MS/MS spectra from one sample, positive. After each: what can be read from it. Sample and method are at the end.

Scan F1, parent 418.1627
m/z 151.031=2.29, 168.058=100.00 C9H11ClN+, 186.068=18.77 C9H13ClNO+, 210.067=2.95, 242.131=5.01 C13H21ClNO+ (C6H8O6 lost), 326.079=4.68, 344.086=3.16, 362.101=21.08 C15H21ClNO7+ (C4H8 lost), 418.163=38.84 precursor.
Result: [M+H]+ of C19H28ClNO7; probably CC(NC(C)(C)C)C(OC1OC(C(=O)O)C(O)C(O)C1O)c1cccc(Cl)c1 or a near isomer. Likely class: Organooxygen compounds. Retention time: 7.4 min. CE 32.
Structure candidates for C19H28ClNO7 [M+H]+, most likely first: 0.72 CC(NC(C)(C)C)C(OC1OC(C(=O)O)C(O)C(O)C1O)c1cccc(Cl)c1 | 0.05 CC(C(O)c1cccc(Cl)c1)N(C1OC(C(=O)O)C(O)C(O)C1O)C(C)(C)C | 0.23 not listed

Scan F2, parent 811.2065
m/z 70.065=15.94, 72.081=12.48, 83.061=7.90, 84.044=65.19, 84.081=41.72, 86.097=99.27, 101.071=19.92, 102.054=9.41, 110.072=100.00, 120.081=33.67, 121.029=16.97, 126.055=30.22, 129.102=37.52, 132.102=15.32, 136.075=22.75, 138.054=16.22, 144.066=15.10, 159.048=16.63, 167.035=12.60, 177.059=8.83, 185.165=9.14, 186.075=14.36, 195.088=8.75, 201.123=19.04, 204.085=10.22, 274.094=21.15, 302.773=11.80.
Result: Fragments with one fitting formula: 144.066 C6H10NO3+, 136.075 C8H10NO+, 132.102 C6H14NO2+, 129.102 C6H13N2O+, 126.055 C6H8NO2+, 120.081 C8H10N+, 110.072 C5H8N3+, 101.071 C4H9N2O+, 86.097 C5H12N+, 84.081 C5H10N+, 84.044 C4H6NO+, 83.061 C4H7N2+, 72.081 C4H10N+, 70.065 C4H8N+. Commonly read as 136.075 (tyrosine immonium), 120.081 (phenylalanine immonium), 110.072 (histidine immonium), though other structures fit. The spectrum may be mixed. Retention time: 7.4 min. CE 32.

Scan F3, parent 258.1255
m/z 84.959=8.63, 89.984=8.67, 145.968=8.52, 168.058=100.00 C9H11ClN+ (C4H10O2 lost), 186.067=13.71, 243.935=32.03, 258.125=47.07 precursor.
Result: Ion C13H21ClNO2+, likely [M+H]+ of C13H20ClNO2; structure open. This scan alone may not settle the call. The spectrum may be mixed. Retention time: 7.4 min. CE 32.
Structure candidates for C13H20ClNO2 [M+H]+, most likely first: 0.12 CC(NC(C)(C)CO)C(O)c1ccc(Cl)cc1 | 0.10 CC(NC(C)(C)CO)C(O)c1cccc(Cl)c1 | 0.78 not listed

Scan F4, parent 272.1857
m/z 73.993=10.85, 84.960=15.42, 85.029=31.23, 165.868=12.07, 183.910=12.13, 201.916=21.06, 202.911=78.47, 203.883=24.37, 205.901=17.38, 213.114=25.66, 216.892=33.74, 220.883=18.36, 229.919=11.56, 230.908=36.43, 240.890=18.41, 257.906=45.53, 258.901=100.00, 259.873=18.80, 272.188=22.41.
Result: Ion formula C14H26NO4+; adduct and structure open. This scan alone may not settle the call. Much of the strong signal is not assigned to this ion. The spectrum may be mixed. Retention time: 7.4 min. CE 32.

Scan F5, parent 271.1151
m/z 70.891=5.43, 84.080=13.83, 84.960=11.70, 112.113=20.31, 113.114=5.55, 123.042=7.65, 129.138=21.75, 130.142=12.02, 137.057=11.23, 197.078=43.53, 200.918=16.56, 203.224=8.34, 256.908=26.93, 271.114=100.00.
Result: Fragments with one fitting formula: 84.080 C5H10N+. Commonly read as 84.080 (lysine or pipecolate immonium), though other structures fit. Retention time: 7.4 min. CE 32.

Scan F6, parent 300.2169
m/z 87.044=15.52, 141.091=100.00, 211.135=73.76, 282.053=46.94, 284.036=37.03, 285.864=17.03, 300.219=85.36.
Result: Fragments with one fitting formula: 141.091 C8H13O2+, 87.044 C4H7O2+. The spectrum may be mixed. Retention time: 7.4 min. CE 32.

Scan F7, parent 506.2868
m/z 70.066=11.96 C4H8N+, 72.081=16.15 C4H10N+, 84.044=15.69 C4H6NO+, 84.081=7.70 C5H10N+, 86.096=31.79 C5H12N+, 87.100=6.60, 90.045=5.26, 110.072=71.58 C5H8N3+, 120.081=34.86 C8H10N+, 129.103=13.49 C6H13N2O+, 130.050=8.42 C5H8NO3+, 136.077=18.64, 147.077=8.89 C5H11N2O3+, 156.077=82.28 C6H10N3O2+, 195.872=5.87, 203.121=8.84, 442.275=13.92, 484.571=6.32, 488.274=42.50, 506.288=100.00 precursor.
Result: Ion C26H40N3O7+, likely [M+H]+ of C26H39N3O7; structure open. This scan alone may not settle the call. The spectrum may be mixed. Retention time: 7.5 min. CE 32.

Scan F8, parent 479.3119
m/z 82.022=1.40, 84.081=10.03 C5H10N+, 85.003=1.43 C2HN2O2+, 86.097=1.60 C5H12N+, 140.071=2.74 C7H10NO2+, 302.812=1.89, 332.218=3.16, 416.282=9.34, 434.292=14.60 C25H40NO5+ (CH3NO lost), 461.304=3.73, 462.288=3.01, 479.311=100.00 precursor.
Result: Ion formula probably C26H43N2O6+. Retention time: 7.5 min. CE 32.

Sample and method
Species: Homo sapiens
Instrument: Thermo Q Exactive HF-X Orbitrap
This injection: clinical group: low semen quality; birth outcome: Not-live birth; material: seminal plasma; chromatography: Reversed phase; Acquity UPLC HSS T3 C18 (100 x 2.1mm, 1.8um); seminal quality: LSQ
Data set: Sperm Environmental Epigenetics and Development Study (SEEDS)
